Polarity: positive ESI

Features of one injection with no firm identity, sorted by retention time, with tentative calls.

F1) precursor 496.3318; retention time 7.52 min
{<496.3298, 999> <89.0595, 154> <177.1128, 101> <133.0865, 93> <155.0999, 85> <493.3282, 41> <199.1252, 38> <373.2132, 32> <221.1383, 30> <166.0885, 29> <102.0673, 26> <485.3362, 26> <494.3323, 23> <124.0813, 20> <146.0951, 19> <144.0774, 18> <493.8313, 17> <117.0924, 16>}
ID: By mass alone: 133.0865 C6H13O3+, 89.0595 C4H9O2+. Commonly read as 133.0865 (polyethylene glycol unit), 89.0595 (polyethylene glycol unit), though other structures fit. No formula scored well. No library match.

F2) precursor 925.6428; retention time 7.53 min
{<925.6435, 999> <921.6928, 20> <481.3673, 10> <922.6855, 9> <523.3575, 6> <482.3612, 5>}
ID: Best ion formula, uncertain: C46H94NaO16+. Another ion of the same compound would help confirm this.

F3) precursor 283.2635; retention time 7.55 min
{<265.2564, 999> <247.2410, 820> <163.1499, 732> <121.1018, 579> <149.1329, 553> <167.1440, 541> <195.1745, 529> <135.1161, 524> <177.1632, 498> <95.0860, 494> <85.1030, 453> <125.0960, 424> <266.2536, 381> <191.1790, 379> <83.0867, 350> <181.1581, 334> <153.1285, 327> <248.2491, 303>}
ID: The ion is C18H35O2+. A better scan would help confirm this.
